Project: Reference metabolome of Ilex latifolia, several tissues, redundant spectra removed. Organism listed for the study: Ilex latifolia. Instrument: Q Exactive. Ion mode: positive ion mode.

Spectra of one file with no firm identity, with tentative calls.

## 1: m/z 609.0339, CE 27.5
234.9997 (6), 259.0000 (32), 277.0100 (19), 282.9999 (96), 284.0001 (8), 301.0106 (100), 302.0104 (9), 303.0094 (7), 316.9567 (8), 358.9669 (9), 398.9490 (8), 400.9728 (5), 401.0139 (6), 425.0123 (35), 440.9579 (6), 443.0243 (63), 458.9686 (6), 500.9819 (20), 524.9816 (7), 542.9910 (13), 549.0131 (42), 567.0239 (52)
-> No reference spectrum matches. No confident formula. Mass differences fit C2H2O to 567.0239, C2H4O2 to 549.0131.

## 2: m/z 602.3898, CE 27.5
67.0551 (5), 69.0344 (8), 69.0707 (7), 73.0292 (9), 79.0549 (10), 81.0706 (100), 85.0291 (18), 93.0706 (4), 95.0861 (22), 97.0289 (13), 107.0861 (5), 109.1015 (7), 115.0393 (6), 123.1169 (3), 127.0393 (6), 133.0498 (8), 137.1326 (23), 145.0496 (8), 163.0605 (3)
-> Ion formula probably C31H56NO10+. (p = 0.57).
Peak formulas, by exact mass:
67.0551 C5H7+
69.0344 C4H5O+
69.0707 C5H9+
73.0292 C3H5O2+
79.0549 C6H7+
81.0706 C6H9+
85.0291 C4H5O2+
93.0706 C7H9+
95.0861 C7H11+
97.0289 C5H5O2+
107.0861 C8H11+
109.1015 C8H13+
115.0393 C5H7O3+
127.0393 C6H7O3+
133.0498 C5H9O4+
137.1326 C10H17+
145.0496 C6H9O4+

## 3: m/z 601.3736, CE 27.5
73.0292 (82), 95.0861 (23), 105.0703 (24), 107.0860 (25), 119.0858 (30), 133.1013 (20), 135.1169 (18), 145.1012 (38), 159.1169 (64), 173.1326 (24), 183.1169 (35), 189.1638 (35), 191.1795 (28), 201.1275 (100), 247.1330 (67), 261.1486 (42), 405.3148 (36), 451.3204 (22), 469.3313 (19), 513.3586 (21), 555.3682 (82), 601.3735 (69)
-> Likely formula C35H52O8 ([M+H]+, ion C35H53O8+). (p = 0.72).
Peak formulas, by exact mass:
73.0292 C3H5O2+
95.0861 C7H11+
105.0703 C8H9+
107.0860 C8H11+
119.0858 C9H11+
133.1013 C10H13+
135.1169 C10H15+
145.1012 C11H13+
159.1169 C12H15+
173.1326 C13H17+
183.1169 C14H15+
189.1638 C14H21+
191.1795 C14H23+
201.1275 C14H17O+
247.1330 C15H19O3+
261.1486 C16H21O3+
405.3148 C29H41O+
451.3204 C30H43O3+
469.3313 C30H45O4+
513.3586 C32H49O5+ (loss of C3H4O3)
555.3682 C34H51O6+ (loss of CH2O2)
601.3735 C35H53O8+ (precursor)

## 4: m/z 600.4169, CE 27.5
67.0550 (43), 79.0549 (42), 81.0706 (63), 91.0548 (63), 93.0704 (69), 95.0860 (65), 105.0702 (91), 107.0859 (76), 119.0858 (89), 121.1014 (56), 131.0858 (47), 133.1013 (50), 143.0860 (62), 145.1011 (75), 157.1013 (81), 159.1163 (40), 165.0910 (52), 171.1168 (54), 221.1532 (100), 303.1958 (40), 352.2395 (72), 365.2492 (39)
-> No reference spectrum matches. No confident formula. Fragments with one fitting formula: 171.1168 C13H15+, 157.1013 C12H13+, 145.1011 C11H13+, 143.0860 C11H11+, 133.1013 C10H13+, 131.0858 C10H11+, 121.1014 C9H13+, 119.0858 C9H11+, 107.0859 C8H11+, 105.0702 C8H9+, 95.0860 C7H11+, 93.0704 C7H9+, 91.0548 C7H7+, 79.0549 C6H7+.

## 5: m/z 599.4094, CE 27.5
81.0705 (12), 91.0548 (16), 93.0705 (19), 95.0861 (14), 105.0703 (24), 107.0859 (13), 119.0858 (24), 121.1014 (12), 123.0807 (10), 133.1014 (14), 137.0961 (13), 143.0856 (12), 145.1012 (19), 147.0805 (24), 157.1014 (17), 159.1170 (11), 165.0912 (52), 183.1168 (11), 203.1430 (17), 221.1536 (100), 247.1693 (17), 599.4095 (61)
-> Ion formula probably C40H55O4+. (p = 0.81).
Peak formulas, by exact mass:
81.0705 C6H9+
91.0548 C7H7+
93.0705 C7H9+
95.0861 C7H11+
105.0703 C8H9+
107.0859 C8H11+
119.0858 C9H11+
121.1014 C9H13+
123.0807 C8H11O+
133.1014 C10H13+
137.0961 C9H13O+
143.0856 C11H11+
145.1012 C11H13+
147.0805 C10H11O+
157.1014 C12H13+
159.1170 C12H15+
165.0912 C10H13O2+
183.1168 C14H15+
203.1430 C14H19O+
221.1536 C14H21O2+
247.1693 C16H23O2+
599.4095 C40H55O4+ (precursor)

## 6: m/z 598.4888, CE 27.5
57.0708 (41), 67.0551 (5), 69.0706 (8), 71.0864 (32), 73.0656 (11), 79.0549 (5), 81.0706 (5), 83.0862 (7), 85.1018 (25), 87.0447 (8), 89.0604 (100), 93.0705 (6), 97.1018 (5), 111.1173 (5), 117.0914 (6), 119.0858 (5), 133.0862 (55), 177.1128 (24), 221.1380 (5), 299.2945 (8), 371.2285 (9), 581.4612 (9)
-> [M+NH4]+ of C31H64O9; a weak lead is CCCCCCCCCCCCCCCOCCOCCOCCOCCOCCOCCOCCOCCO or something close to it. (p = 0.62).
Peak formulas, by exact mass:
57.0708 C4H9+
67.0551 C5H7+
69.0706 C5H9+
71.0864 C5H11+
73.0656 C4H9O+
79.0549 C6H7+
81.0706 C6H9+
83.0862 C6H11+
85.1018 C6H13+
87.0447 C4H7O2+
93.0705 C7H9+
97.1018 C7H13+
111.1173 C8H15+
117.0914 C6H13O2+
119.0858 C9H11+
299.2945 C19H39O2+
371.2285 C16H35O9+
Chance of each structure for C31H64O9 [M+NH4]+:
CCCCCCCCCCCCCCCOCCOCCOCCOCCOCCOCCOCCOCCO (62%)
something else (38%)

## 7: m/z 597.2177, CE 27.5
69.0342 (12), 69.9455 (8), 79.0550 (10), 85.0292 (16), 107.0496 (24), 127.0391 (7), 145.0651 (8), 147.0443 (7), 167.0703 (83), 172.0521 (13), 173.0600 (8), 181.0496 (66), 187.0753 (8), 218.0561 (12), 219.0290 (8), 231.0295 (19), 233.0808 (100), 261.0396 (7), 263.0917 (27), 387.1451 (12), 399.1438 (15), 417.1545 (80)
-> [M+H]+ of C28H36O14; a weak lead is COc1cc(C(=O)C2COC(c3cc(OC)c(OC4OC(CO)C(O)C(O)C4O)c(OC)c3)C2CO)cc(OC)c1O or something close to it. Class: Lignan glycosides. (p = 0.50).
Peak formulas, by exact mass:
69.0342 C4H5O+
79.0550 C6H7+
85.0292 C4H5O2+
107.0496 C7H7O+
127.0391 C6H7O3+
145.0651 C10H9O+
147.0443 C9H7O2+
167.0703 C9H11O3+
172.0521 C11H8O2+•
173.0600 C11H9O2+
181.0496 C9H9O4+
187.0753 C12H11O2+
219.0290 C11H7O5+
231.0295 C12H7O5+
233.0808 C13H13O4+
261.0396 C13H9O6+
263.0917 C14H15O5+
387.1451 C21H23O7+
399.1438 C22H23O7+
417.1545 C22H25O8+

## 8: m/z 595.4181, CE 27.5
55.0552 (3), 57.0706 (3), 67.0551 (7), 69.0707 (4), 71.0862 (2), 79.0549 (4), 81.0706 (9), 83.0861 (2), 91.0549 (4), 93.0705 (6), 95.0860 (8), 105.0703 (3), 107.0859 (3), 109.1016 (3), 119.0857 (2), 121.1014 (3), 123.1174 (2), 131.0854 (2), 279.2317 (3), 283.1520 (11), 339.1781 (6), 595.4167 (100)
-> Ion formula probably C32H60NaO8+. (p = 0.53).
Peak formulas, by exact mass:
55.0552 C4H7+
57.0706 C4H9+
67.0551 C5H7+
69.0707 C5H9+
71.0862 C5H11+
79.0549 C6H7+
81.0706 C6H9+
83.0861 C6H11+
91.0549 C7H7+
93.0705 C7H9+
95.0860 C7H11+
105.0703 C8H9+
107.0859 C8H11+
109.1016 C8H13+
119.0857 C9H11+
121.1014 C9H13+
123.1174 C9H15+
131.0854 C10H11+
279.2317 C18H31O2+
283.1520 C13H24NaO5+
339.1781 C16H28NaO6+
595.4167 C32H60NaO8+ (precursor)

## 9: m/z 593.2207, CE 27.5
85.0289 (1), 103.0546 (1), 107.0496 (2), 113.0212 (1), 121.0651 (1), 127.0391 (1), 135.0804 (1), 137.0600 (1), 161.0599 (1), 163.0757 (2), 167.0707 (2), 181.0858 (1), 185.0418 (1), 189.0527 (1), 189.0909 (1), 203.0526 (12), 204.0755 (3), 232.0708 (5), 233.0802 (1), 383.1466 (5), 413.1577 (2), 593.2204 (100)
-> Likely formula C27H38O13 ([M+Na]+, ion C27H38NaO13+). (p = 0.94).
Peak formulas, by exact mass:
85.0289 C4H5O2+
103.0546 C8H7+
107.0496 C7H7O+
113.0212 C3H6NaO3+
121.0651 C8H9O+
127.0391 C6H7O3+
135.0804 C9H11O+
137.0600 C8H9O2+
161.0599 C10H9O2+
163.0757 C10H11O2+
167.0707 C9H11O3+
181.0858 C10H13O3+
185.0418 C6H10NaO5+
189.0527 C9H10NaO3+
189.0909 C12H13O2+
203.0526 C6H12NaO6+
204.0755 C10H13NaO3+•
232.0708 C11H13NaO4+•
383.1466 C20H24NaO6+
413.1577 C21H26NaO7+
593.2204 C27H38NaO13+ (precursor)
Chance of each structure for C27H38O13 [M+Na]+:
COc1cc(CCCO)ccc1OC(CO)C(OC1OC(CO)C(O)C(O)C1O)c1cc(OC)c(O)c(OC)c1 (in silico) (6%)
Rourinoside, COc1cc(C(OC2OC(CO)C(O)C(O)C2O)C(CO)Oc2c(OC)cc(CCCO)cc2OC)ccc1O (5%)
something else (89%)

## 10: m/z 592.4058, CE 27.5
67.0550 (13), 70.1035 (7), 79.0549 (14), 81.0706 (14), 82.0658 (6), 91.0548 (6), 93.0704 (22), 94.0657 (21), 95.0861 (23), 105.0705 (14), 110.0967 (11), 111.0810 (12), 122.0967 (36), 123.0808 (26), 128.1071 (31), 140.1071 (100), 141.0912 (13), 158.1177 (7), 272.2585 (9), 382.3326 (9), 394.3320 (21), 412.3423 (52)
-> Likely the lipid HexCer 24:1;O4 (C30H57NO10, [M+H]+). (p = 0.75).
Peak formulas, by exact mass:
67.0550 C5H7+
79.0549 C6H7+
81.0706 C6H9+
82.0658 C5H8N+
91.0548 C7H7+
93.0704 C7H9+
94.0657 C6H8N+
95.0861 C7H11+
105.0705 C8H9+
110.0967 C7H12N+
111.0810 C7H11O+
122.0967 C8H12N+
123.0808 C8H11O+
128.1071 C7H14NO+
140.1071 C8H14NO+
141.0912 C8H13O2+
158.1177 C8H16NO2+
272.2585 C16H34NO2+
382.3326 C23H44NO3+
394.3320 C24H44NO3+
412.3423 C24H46NO4+

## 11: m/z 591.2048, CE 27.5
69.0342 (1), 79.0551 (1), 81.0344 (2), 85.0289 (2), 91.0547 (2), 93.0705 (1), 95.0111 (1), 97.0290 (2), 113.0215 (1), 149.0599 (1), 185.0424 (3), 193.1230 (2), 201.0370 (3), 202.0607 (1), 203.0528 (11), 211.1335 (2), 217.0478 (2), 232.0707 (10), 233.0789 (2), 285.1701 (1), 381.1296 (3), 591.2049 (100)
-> [M+Na]+ of C27H36O13; a weak lead is Guaiacylglycerol beta-sinapyl ether 7-O-glucoside, COc1cc(C(OC2OC(CO)C(O)C(O)C2O)C(CO)Oc2c(OC)cc(C=CCO)cc2OC)ccc1O or something close to it. (p = 0.52).
Peak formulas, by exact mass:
69.0342 C4H5O+
79.0551 C6H7+
81.0344 C5H5O+
85.0289 C4H5O2+
91.0547 C7H7+
93.0705 C7H9+
95.0111 C3H4NaO2+
97.0290 C5H5O2+
113.0215 C3H6NaO3+
149.0599 C9H9O2+
185.0424 C6H10NaO5+
193.1230 C12H17O2+
201.0370 C6H10NaO6+
203.0528 C6H12NaO6+
211.1335 C12H19O3+
217.0478 C10H10NaO4+
232.0707 C11H13NaO4+•
233.0789 C11H14NaO4+
285.1701 C15H25O5+
591.2049 C27H36NaO13+ (precursor)
Chance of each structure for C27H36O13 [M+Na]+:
Guaiacylglycerol beta-sinapyl ether 7-O-glucoside, COc1cc(C(OC2OC(CO)C(O)C(O)C2O)C(CO)Oc2c(OC)cc(C=CCO)cc2OC)ccc1O (34%)
something else (66%)

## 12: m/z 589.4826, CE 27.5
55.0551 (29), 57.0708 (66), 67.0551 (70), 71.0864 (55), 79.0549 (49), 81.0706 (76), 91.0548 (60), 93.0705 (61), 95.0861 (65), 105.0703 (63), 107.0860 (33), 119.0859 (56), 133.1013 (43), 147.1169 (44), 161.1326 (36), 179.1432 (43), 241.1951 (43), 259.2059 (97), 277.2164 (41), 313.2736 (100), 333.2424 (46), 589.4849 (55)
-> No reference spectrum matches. No confident formula. Fragments with one fitting formula: 161.1326 C12H17+, 147.1169 C11H15+, 133.1013 C10H13+, 119.0859 C9H11+, 107.0860 C8H11+, 105.0703 C8H9+, 95.0861 C7H11+, 93.0705 C7H9+, 91.0548 C7H7+.

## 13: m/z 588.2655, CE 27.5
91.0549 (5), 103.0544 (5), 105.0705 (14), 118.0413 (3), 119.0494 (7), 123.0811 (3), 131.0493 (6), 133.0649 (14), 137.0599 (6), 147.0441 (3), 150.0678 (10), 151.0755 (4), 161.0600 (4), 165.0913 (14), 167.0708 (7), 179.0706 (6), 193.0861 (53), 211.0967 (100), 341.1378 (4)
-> [M+NH4]+ of C27H38O13; a weak lead is COc1cc(C(O)C(CO)Oc2c(OC)cc(CCCO)cc2OC)ccc1OC1OC(CO)C(O)C(O)C1O or something close to it. Class: Lignan glycosides. (p = 0.52).
Peak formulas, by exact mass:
91.0549 C7H7+
103.0544 C8H7+
105.0705 C8H9+
119.0494 C8H7O+
131.0493 C9H7O+
133.0649 C9H9O+
137.0599 C8H9O2+
150.0678 C9H10O2+•
165.0913 C10H13O2+
167.0708 C9H11O3+
179.0706 C10H11O3+
193.0861 C11H13O3+
211.0967 C11H15O4+

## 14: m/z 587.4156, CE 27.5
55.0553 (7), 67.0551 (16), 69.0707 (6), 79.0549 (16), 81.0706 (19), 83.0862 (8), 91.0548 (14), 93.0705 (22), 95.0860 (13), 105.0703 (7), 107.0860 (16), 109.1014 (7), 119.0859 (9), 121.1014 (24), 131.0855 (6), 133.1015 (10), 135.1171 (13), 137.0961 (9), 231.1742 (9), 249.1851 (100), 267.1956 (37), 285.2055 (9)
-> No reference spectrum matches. Tentative formulas, best first: C32H59O9+, score 0.62. Top candidate: [M+H]+ of C32H58O9. If C32H59O9+: peaks explained: 267.1956 C16H27O3+, 249.1851 C16H25O2+, 231.1742 C16H23O+, 137.0961 C9H13O+, 135.1171 C10H15+, 133.1015 C10H13+, 131.0855 C10H11+, 121.1014 C9H13+, 119.0859 C9H11+, 109.1014 C8H13+, 107.0860 C8H11+, 105.0703 C8H9+, 95.0860 C7H11+, 93.0705 C7H9+, 91.0548 C7H7+, 83.0862 C6H11+, 81.0706 C6H9+, 79.0549 C6H7+, 69.0707 C5H9+, 67.0551 C5H7+, 55.0553 C4H7+.

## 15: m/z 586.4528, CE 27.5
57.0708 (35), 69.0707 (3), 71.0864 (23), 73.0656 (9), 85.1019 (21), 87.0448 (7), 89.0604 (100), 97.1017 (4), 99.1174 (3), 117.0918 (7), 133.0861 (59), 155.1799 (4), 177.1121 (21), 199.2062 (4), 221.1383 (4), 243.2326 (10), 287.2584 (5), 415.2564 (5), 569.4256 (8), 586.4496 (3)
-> [M+NH4]+ of C29H60O10; a weak lead is CCCCCCCCCCCOCCOCCOCCOCCOCCOCCOCCOCCOCCO or something close to it. Class: Organooxygen compounds. (p = 0.62).
Peak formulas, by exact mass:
57.0708 C4H9+
71.0864 C5H11+
73.0656 C4H9O+
85.1019 C6H13+
87.0448 C4H7O2+
89.0604 C4H9O2+
97.1017 C7H13+
117.0918 C6H13O2+
133.0861 C6H13O3+
155.1799 C11H23+
177.1121 C8H17O4+
199.2062 C13H27O+
221.1383 C10H21O5+
243.2326 C15H31O2+
287.2584 C17H35O3+
569.4256 C29H61O10+ (loss of NH3)
586.4496 C29H64NO10+ (precursor)
Chance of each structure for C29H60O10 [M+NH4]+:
CCCCCCCCCCCOCCOCCOCCOCCOCCOCCOCCOCCOCCO (62%)
something else (38%)

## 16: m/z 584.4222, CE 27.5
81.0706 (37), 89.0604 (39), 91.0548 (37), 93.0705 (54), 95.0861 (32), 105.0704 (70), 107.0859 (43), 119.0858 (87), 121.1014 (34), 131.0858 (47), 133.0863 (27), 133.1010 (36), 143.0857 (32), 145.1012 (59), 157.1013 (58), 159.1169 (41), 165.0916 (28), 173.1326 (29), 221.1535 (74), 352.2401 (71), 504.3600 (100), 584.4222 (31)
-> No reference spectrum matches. No confident formula. Fragments with one fitting formula: 173.1326 C13H17+, 165.0916 C10H13O2+, 159.1169 C12H15+, 157.1013 C12H13+, 145.1012 C11H13+, 143.0857 C11H11+, 133.1010 C10H13+, 133.0863 C6H13O3+, 131.0858 C10H11+, 121.1014 C9H13+, 119.0858 C9H11+, 107.0859 C8H11+, 105.0704 C8H9+, 95.0861 C7H11+, 93.0705 C7H9+, 91.0548 C7H7+.

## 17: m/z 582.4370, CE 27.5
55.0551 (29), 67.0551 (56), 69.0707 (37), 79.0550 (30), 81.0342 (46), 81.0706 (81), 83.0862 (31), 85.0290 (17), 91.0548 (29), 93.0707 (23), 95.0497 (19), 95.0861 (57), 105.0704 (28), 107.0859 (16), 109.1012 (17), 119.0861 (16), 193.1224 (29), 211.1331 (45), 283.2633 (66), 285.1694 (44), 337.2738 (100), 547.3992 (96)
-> Ion formula probably C33H60NO7+.
Peak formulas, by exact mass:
55.0551 C4H7+
67.0551 C5H7+
69.0707 C5H9+
79.0550 C6H7+
81.0342 C5H5O+
81.0706 C6H9+
83.0862 C6H11+
85.0290 C4H5O2+
91.0548 C7H7+
93.0707 C7H9+
95.0497 C6H7O+
95.0861 C7H11+
105.0704 C8H9+
107.0859 C8H11+
109.1012 C8H13+
119.0861 C9H11+
193.1224 C12H17O2+
211.1331 C12H19O3+
283.2633 C18H35O2+
285.1694 C15H25O5+
337.2738 C21H37O3+
547.3992 C33H55O6+ (loss of H2O + NH3)

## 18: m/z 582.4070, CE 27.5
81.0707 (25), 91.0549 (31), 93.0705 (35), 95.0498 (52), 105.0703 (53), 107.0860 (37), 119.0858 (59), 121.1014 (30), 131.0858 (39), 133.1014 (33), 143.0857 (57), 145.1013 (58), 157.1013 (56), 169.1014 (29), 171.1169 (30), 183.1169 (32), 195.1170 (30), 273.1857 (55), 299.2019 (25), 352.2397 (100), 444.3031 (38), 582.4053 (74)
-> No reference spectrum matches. Tentative formulas, best first: C36H57NO3P+, score 0.10. Fragments with one fitting formula: 171.1169 C13H15+, 169.1014 C13H13+, 157.1013 C12H13+, 145.1013 C11H13+, 143.0857 C11H11+, 133.1014 C10H13+, 131.0858 C10H11+, 121.1014 C9H13+, 119.0858 C9H11+, 107.0860 C8H11+, 105.0703 C8H9+, 95.0498 C6H7O+, 93.0705 C7H9+, 91.0549 C7H7+.

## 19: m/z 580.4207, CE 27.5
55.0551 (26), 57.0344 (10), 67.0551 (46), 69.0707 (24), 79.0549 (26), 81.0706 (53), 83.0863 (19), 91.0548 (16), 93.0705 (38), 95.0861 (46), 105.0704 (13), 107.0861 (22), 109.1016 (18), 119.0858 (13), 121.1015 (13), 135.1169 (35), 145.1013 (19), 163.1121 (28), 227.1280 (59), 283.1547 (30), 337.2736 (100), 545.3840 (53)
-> Ion formula probably C33H58NO7+.
Peak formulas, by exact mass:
55.0551 C4H7+
57.0344 C3H5O+
67.0551 C5H7+
69.0707 C5H9+
79.0549 C6H7+
81.0706 C6H9+
83.0863 C6H11+
91.0548 C7H7+
93.0705 C7H9+
95.0861 C7H11+
105.0704 C8H9+
107.0861 C8H11+
109.1016 C8H13+
119.0858 C9H11+
121.1015 C9H13+
135.1169 C10H15+
145.1013 C11H13+
163.1121 C11H15O+
227.1280 C12H19O4+
283.1547 C15H23O5+
337.2736 C21H37O3+
545.3840 C33H53O6+ (loss of H2O + NH3)

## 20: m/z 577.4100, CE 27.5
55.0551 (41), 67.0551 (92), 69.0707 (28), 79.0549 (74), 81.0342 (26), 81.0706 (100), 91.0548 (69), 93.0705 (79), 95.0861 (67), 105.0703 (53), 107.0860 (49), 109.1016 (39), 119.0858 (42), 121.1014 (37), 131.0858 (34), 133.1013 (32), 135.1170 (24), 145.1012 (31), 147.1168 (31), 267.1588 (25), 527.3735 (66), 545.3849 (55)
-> Likely formula C34H56O7 ([M+H]+, ion C34H57O7+). (p = 0.76).
Peak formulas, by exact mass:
55.0551 C4H7+
67.0551 C5H7+
69.0707 C5H9+
79.0549 C6H7+
81.0342 C5H5O+
81.0706 C6H9+
91.0548 C7H7+
93.0705 C7H9+
95.0861 C7H11+
105.0703 C8H9+
107.0860 C8H11+
109.1016 C8H13+
119.0858 C9H11+
121.1014 C9H13+
131.0858 C10H11+
133.1013 C10H13+
135.1170 C10H15+
145.1012 C11H13+
147.1168 C11H15+
267.1588 C15H23O4+
527.3735 C33H51O5+ (loss of CH6O2)
545.3849 C33H53O6+ (loss of CH4O)

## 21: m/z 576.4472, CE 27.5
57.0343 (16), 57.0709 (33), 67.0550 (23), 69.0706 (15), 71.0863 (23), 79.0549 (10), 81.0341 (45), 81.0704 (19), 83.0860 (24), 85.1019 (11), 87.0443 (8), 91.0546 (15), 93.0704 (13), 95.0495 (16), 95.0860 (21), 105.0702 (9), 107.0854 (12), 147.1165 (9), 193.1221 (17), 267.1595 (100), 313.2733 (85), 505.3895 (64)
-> Ion formula probably C31H62NO8+.
Peak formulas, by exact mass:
57.0343 C3H5O+
57.0709 C4H9+
67.0550 C5H7+
69.0706 C5H9+
71.0863 C5H11+
79.0549 C6H7+
81.0341 C5H5O+
81.0704 C6H9+
83.0860 C6H11+
85.1019 C6H13+
87.0443 C4H7O2+
91.0546 C7H7+
93.0704 C7H9+
95.0495 C6H7O+
95.0860 C7H11+
105.0702 C8H9+
107.0854 C8H11+
147.1165 C11H15+
193.1221 C12H17O2+
267.1595 C15H23O4+
505.3895 C31H53O5+ (loss of H9NO3)

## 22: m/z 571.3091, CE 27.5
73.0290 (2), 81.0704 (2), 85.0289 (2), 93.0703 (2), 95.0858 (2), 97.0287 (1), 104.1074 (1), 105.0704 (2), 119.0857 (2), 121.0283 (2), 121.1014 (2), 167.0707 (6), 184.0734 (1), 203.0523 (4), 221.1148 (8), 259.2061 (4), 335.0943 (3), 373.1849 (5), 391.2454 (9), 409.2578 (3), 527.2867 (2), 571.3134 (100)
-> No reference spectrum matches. No confident formula. Mass differences fit C6H10O5 to 409.2578, C6H12O6 to 391.2454. Fragments with one fitting formula: 167.0707 C9H11O3+, 121.1014 C9H13+, 121.0283 C7H5O2+, 119.0857 C9H11+, 105.0704 C8H9+, 104.1074 C5H14NO+, 97.0287 C5H5O2+, 95.0858 C7H11+, 93.0703 C7H9+, 85.0289 C4H5O2+, 81.0704 C6H9+, 73.0290 C3H5O2+.
